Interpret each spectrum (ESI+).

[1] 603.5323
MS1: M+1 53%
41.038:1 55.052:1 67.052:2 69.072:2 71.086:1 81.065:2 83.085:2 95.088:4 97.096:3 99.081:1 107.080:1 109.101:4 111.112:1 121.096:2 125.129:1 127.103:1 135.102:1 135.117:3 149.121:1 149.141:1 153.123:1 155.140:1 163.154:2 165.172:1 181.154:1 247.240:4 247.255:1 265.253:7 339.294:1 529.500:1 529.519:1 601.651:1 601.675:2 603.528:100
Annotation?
Small ions: 163.154 C6H19N4O+, 135.117 C10H15+, 121.096 C4H13N2O2+, 109.101 C8H13+, 107.080 C3H11N2O2+, 83.085 C6H11+, 71.086 C5H11+, 41.038 C3H5+. Formula: undetermined. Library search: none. Eluted at 148 s.

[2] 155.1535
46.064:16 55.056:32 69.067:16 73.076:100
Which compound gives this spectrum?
Likely formula C9H18N2 ([M+H]+, ion C9H19N2+). Eluted at 148 s.
Candidates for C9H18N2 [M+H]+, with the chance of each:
0.26 N'-cyclohexyl-N,N-dimethylmethanimidamide, CN(C)C=NC1CCCCC1
0.74 something else
Assigned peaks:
46.064: C2H8N+
73.076: C3H9N2+

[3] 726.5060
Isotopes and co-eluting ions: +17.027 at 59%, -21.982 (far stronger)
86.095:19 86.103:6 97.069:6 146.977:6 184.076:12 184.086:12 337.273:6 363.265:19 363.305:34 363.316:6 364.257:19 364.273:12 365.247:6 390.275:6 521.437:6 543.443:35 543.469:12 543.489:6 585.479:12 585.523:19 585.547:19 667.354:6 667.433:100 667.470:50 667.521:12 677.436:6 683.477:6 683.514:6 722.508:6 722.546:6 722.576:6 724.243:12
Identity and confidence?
Likely the lipid PC 30:1 (C38H74NO8P, [M+Na]+). This ion alone may not settle the call. Eluted at 148 s.
Assigned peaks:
184.076: C12H10NO+
363.305: C27H39+
543.443: C35H59O4+
543.489: C33H68O3P+
585.523: C37H70NaO3+
585.547: C36H73O5+
667.433: C35H65NaO8P+

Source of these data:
Source: Homo sapiens
MS platform: ABI Sciex 6600 TripleTOF
Study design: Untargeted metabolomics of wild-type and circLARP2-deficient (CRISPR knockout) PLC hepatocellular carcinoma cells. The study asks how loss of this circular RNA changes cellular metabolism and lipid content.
Material: Cultured cells
Strain: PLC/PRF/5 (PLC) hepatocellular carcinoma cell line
Genotype: wild type
This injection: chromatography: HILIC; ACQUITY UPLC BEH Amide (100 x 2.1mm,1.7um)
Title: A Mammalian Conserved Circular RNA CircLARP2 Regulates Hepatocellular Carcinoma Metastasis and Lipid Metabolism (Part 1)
